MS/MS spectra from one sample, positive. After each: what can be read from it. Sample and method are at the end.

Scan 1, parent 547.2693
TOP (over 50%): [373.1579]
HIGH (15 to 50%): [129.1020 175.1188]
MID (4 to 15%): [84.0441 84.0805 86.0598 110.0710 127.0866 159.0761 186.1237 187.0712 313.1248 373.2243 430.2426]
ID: Fragments with one fitting formula: 159.0761 C6H11N2O3+, 110.0710 C5H8N3+, 86.0598 C4H8NO+, 84.0805 C5H10N+, 84.0441 C4H6NO+. Eluted at 0.8 min.

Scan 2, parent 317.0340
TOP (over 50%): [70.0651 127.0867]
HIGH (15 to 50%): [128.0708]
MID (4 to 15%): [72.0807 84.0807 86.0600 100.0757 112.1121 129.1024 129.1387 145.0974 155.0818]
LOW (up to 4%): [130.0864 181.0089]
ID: Fragments with one fitting formula: 112.1121 C7H14N+, 100.0757 C5H10NO+, 86.0600 C4H8NO+, 84.0807 C5H10N+, 72.0807 C4H10N+, 70.0651 C4H8N+. Eluted at 0.8 min.

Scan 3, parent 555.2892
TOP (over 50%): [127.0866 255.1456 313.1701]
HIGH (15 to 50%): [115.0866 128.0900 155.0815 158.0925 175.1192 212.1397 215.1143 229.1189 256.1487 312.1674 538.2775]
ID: Tentative composition C23H39N8O8+. Eluted at 0.9 min.
Peak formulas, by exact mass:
  m/z 115.0866 C5H11N2O+
  m/z 158.0925 C6H12N3O2+
  m/z 175.1192 C6H15N4O2+
  m/z 212.1397 C10H18N3O2+
  m/z 215.1143 C8H15N4O3+
  m/z 255.1456 C11H19N4O3+
  m/z 312.1674 C13H22N5O4+

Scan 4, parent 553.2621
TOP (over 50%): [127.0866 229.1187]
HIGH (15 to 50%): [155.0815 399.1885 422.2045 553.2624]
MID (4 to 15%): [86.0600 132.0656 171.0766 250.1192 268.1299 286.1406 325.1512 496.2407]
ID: [M+H]+ of C24H36N6O9; a weak lead is NCC(=O)N1CCCC1C(=O)N1CC(O)CC1C(=O)NCC(=O)N1CCCC1C(=O)N1CC(O)CC1C(=O)O or something close to it. Class: Carboxylic acids and derivatives. Eluted at 0.9 min.
Peak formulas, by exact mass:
  m/z 86.0600 C4H8NO+
  m/z 132.0656 C5H10NO3+
  m/z 171.0766 C7H11N2O3+
  m/z 229.1187 C10H17N2O4+
  m/z 250.1192 C12H16N3O3+
  m/z 268.1299 C12H18N3O4+
  m/z 286.1406 C12H20N3O5+
  m/z 325.1512 C14H21N4O5+
  m/z 399.1885 C17H27N4O7+
  m/z 422.2045 C19H28N5O6+
  m/z 496.2407 C22H34N5O8+ loss of C2H3NO
  m/z 553.2624 C24H37N6O9+ precursor
Structure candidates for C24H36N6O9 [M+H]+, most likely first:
  NCC(=O)N1CCCC1C(=O)N1CC(O)CC1C(=O)NCC(=O)N1CCCC1C(=O)N1CC(O)CC1C(=O)O, p=0.55
  something else, p=0.45

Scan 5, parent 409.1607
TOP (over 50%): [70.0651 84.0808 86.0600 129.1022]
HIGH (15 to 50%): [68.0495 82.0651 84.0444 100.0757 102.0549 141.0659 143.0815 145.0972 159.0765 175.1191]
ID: Ranked ion formulas (unconfirmed): C19H25N2O8+ 0.70. Top candidate: [M+H]+ of C19H24N2O8. If C19H25N2O8+: peaks explained: 159.0765 C6H11N2O3+, 145.0972 C6H13N2O2+, 143.0815 C6H11N2O2+, 141.0659 C6H9N2O2+, 129.1022 C6H13N2O+, 102.0549 C4H8NO2+, 100.0757 C5H10NO+, 86.0600 C4H8NO+, 84.0808 C5H10N+, 84.0444 C4H6NO+, 82.0651 C5H8N+, 70.0651 C4H8N+, 68.0495 C4H6N+. Eluted at 0.8 min.

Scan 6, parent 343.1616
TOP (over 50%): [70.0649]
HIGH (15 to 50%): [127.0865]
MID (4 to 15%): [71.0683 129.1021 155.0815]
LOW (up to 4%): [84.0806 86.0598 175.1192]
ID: Ion C14H23N4O6+, likely [M+H]+ of C14H22N4O6; structure open. Eluted at 0.9 min.
Peak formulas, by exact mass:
  m/z 70.0649 C4H8N+
  m/z 129.1021 C6H13N2O+
Structure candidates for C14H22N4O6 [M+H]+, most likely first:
  NCC(=O)N1CCCC1C(=O)NCC(=O)N1CC(O)CC1C(=O)O, p=0.10
  NCC(=O)N1CCCC1C(=O)N1CC(O)CC1C(=O)NCC(=O)O (in silico), p=0.07
  something else, p=0.83

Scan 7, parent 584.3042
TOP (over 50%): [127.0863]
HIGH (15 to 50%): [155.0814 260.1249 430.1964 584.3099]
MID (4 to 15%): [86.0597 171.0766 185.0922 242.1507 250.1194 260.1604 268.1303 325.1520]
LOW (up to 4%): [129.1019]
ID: Fragments with one fitting formula: 171.0766 C7H11N2O3+, 86.0597 C4H8NO+. Eluted at 0.9 min.

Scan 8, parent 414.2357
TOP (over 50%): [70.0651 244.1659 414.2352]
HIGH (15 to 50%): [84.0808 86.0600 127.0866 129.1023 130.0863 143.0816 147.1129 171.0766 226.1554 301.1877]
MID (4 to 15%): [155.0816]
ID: [M+H]+ of C18H31N5O6; a weak lead is NCCCCC(NC(=O)C1CCCN1C(=O)CNC(=O)C1CC(O)CN1)C(=O)O or something close to it. Class: Polypeptides. Eluted at 0.9 min.
Peak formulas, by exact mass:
  m/z 70.0651 C4H8N+
  m/z 84.0808 C5H10N+
  m/z 86.0600 C4H8NO+
  m/z 129.1023 C6H13N2O+
  m/z 130.0863 C6H12NO2+
  m/z 143.0816 C6H11N2O2+
  m/z 147.1129 C6H15N2O2+
  m/z 171.0766 C7H11N2O3+
  m/z 226.1554 C11H20N3O2+
  m/z 244.1659 C11H22N3O3+
  m/z 301.1877 C13H25N4O4+
  m/z 414.2352 C18H32N5O6+ precursor
Structure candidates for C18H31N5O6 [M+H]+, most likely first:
  NCCCCC(NC(=O)C1CCCN1C(=O)CNC(=O)C1CC(O)CN1)C(=O)O, p=0.42
  something else, p=0.58

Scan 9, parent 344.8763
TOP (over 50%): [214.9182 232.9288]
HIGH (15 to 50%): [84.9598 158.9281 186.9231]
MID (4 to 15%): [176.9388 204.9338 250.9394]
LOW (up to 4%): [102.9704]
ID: Likely inorganic or metal-containing ion. Eluted at 0.8 min.

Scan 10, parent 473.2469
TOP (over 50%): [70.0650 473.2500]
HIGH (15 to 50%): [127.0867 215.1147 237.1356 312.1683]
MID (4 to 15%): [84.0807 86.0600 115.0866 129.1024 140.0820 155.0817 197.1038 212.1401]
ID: Fragments with one fitting formula: 140.0820 C6H10N3O+, 129.1024 C6H13N2O+, 115.0866 C5H11N2O+, 86.0600 C4H8NO+, 84.0807 C5H10N+, 70.0650 C4H8N+. Ranked ion formulas (unconfirmed): C17H37N4O11+ 0.27. Eluted at 0.8 min.

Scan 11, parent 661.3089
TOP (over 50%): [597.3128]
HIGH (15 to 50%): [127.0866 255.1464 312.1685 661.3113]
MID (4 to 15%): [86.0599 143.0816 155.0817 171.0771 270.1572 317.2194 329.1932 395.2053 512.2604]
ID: Fragments with one fitting formula: 143.0816 C6H11N2O2+, 86.0599 C4H8NO+. Eluted at 0.9 min.

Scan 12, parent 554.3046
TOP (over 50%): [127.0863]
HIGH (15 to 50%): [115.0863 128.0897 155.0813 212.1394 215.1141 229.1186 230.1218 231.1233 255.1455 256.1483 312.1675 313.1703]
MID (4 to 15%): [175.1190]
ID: [M+H]+ of C23H39N9O7; a weak lead is CC(NC(=O)C1CCCN1C(=O)CN)C(=O)NCC(=O)N1CCCC1C(=O)NC(CCCN=C(N)N)C(=O)O or something close to it. Class: Polypeptides. Eluted at 0.9 min.
Peak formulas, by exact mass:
  m/z 115.0863 C5H11N2O+
  m/z 175.1190 C6H15N4O2+
  m/z 212.1394 C10H18N3O2+
  m/z 215.1141 C8H15N4O3+
  m/z 229.1186 C10H17N2O4+
  m/z 255.1455 C11H19N4O3+
  m/z 312.1675 C13H22N5O4+
Structure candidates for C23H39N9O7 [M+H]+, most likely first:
  CC(NC(=O)C1CCCN1C(=O)CN)C(=O)NCC(=O)N1CCCC1C(=O)NC(CCCN=C(N)N)C(=O)O, p=0.15
  something else, p=0.85

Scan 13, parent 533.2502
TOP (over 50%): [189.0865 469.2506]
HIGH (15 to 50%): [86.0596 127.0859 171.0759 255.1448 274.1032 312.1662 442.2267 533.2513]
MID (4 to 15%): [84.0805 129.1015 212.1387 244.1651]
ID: Fragments with one fitting formula: 171.0759 C7H11N2O3+, 86.0596 C4H8NO+, 84.0805 C5H10N+. Eluted at 0.9 min.

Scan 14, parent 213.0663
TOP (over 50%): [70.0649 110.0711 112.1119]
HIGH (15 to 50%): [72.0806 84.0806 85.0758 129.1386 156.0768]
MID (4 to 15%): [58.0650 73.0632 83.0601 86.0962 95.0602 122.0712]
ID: Fragments with one fitting formula: 122.0712 C6H8N3+, 110.0711 C5H8N3+, 58.0650 C3H8N+. Eluted at 0.8 min.

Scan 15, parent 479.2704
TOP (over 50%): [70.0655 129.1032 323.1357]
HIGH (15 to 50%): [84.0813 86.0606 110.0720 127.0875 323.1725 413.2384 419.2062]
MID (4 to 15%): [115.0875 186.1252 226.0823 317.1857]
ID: Fragments with one fitting formula: 86.0606 C4H8NO+, 84.0813 C5H10N+, 70.0655 C4H8N+. Eluted at 0.8 min.

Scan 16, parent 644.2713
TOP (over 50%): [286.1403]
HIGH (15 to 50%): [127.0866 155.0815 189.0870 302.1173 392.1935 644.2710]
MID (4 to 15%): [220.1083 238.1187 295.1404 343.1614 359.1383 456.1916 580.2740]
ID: Not annotated. Eluted at 0.9 min.

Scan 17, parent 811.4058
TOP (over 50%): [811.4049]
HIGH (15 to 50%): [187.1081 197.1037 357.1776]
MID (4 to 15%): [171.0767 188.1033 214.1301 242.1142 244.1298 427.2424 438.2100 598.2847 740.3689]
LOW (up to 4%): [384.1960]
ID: Fragments with one fitting formula: 171.0767 C7H11N2O3+. Eluted at 0.9 min.

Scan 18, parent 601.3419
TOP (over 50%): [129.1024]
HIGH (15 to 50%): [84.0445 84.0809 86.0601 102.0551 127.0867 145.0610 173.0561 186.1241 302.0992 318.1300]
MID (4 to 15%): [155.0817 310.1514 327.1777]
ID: Fragments with one fitting formula: 173.0561 C6H9N2O4+, 145.0610 C5H9N2O3+, 129.1024 C6H13N2O+, 102.0551 C4H8NO2+, 86.0601 C4H8NO+, 84.0809 C5H10N+, 84.0445 C4H6NO+. Ranked ion formulas (unconfirmed): C23H49N6O12+ 0.10. Eluted at 0.8 min.

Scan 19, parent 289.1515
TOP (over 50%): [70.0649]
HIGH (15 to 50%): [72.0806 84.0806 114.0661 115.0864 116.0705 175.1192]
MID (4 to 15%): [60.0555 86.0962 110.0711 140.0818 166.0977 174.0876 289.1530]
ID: Fragments with one fitting formula: 174.0876 C6H12N3O3+, 166.0977 C8H12N3O+, 140.0818 C6H10N3O+, 116.0705 C5H10NO2+, 115.0864 C5H11N2O+, 114.0661 C4H8N3O+, 110.0711 C5H8N3+, 86.0962 C5H12N+, 84.0806 C5H10N+, 72.0806 C4H10N+, 70.0649 C4H8N+. Ranked ion formulas (unconfirmed): C11H21N4O5+ 0.25. Eluted at 0.8 min.

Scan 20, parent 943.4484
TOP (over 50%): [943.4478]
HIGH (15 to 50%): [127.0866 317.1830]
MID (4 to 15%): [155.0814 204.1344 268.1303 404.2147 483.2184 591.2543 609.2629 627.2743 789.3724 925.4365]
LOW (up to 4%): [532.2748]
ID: Precursor loses H2O to 925.4365. Eluted at 0.9 min.

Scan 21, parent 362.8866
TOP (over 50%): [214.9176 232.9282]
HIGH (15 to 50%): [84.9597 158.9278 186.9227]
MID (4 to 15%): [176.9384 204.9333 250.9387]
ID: Likely inorganic or metal-containing ion. Eluted at 0.8 min.

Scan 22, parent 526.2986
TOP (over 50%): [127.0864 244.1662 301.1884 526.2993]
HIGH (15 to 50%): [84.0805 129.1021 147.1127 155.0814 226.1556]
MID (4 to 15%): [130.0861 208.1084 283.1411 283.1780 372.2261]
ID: Fragments with one fitting formula: 147.1127 C6H15N2O2+, 130.0861 C6H12NO2+, 129.1021 C6H13N2O+, 84.0805 C5H10N+. Eluted at 0.9 min.

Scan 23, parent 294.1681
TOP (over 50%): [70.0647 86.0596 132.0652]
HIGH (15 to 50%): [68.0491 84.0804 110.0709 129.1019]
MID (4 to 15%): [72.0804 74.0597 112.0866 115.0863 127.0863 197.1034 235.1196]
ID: Ion C12H20N7O2+, likely [M+H]+ of C12H19N7O2; structure open. A better scan would help confirm this. Eluted at 0.8 min.
Peak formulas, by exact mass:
  m/z 68.0491 C4H6N+
  m/z 70.0647 C4H8N+
  m/z 72.0804 C4H10N+
  m/z 74.0597 C3H8NO+
  m/z 84.0804 C5H10N+
  m/z 86.0596 C4H8NO+
  m/z 110.0709 C5H8N3+
  m/z 112.0866 C5H10N3+
  m/z 115.0863 C5H11N2O+
  m/z 129.1019 C6H13N2O+
  m/z 197.1034 C8H13N4O2+ loss of C4H7N3
  m/z 235.1196 C11H15N4O2+ loss of CH5N3

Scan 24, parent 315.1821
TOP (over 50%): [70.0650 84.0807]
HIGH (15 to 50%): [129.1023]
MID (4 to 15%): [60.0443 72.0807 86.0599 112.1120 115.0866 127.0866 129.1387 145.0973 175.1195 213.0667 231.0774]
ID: Ranked ion formulas (unconfirmed): C17H23N4O2+ 0.57. Top candidate: [M+H]+ of C17H22N4O2. If C17H23N4O2+: fragments: 213.0667 C12H9N2O2+, 175.1195 C6H15N4O2+, 145.0973 C6H13N2O2+, 129.1387 C7H17N2+, 129.1023 C6H13N2O+, 115.0866 C5H11N2O+, 112.1120 C7H14N+, 86.0599 C4H8NO+, 84.0807 C5H10N+, 72.0807 C4H10N+, 70.0650 C4H8N+, 60.0443 C2H6NO+. Eluted at 0.8 min.

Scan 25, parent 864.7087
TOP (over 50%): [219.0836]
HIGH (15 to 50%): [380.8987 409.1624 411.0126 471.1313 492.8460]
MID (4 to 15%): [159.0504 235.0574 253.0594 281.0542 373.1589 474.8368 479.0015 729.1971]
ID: Tentative composition C55H94NO6+. Much of the strong signal is not assigned to this ion. Eluted at 0.8 min.

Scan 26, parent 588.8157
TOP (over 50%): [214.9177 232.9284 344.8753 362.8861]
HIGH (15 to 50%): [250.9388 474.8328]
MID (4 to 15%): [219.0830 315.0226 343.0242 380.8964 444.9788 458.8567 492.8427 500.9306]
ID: Likely inorganic or metal-containing ion. Eluted at 0.8 min.

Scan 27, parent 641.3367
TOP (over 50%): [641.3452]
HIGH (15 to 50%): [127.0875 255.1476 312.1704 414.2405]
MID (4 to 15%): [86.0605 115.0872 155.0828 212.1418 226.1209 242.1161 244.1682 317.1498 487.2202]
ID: Fragments with one fitting formula: 115.0872 C5H11N2O+, 86.0605 C4H8NO+. Eluted at 0.9 min.

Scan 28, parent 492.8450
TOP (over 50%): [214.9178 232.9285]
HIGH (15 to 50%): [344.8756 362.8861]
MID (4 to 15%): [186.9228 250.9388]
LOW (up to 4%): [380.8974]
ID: Likely inorganic or metal-containing ion. Eluted at 0.8 min.

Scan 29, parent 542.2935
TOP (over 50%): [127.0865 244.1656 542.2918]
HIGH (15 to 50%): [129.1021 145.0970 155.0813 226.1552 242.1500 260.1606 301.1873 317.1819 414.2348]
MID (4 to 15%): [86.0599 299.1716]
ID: Fragments with one fitting formula: 145.0970 C6H13N2O2+, 129.1021 C6H13N2O+, 86.0599 C4H8NO+. Eluted at 0.9 min.

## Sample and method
Organism: Burkholderia
Instrument: Orbitrap ID-X
Sample: extract: XAD resin; method: Orbitrap ID-X LC-MS/MS; medium: 2S4G
Data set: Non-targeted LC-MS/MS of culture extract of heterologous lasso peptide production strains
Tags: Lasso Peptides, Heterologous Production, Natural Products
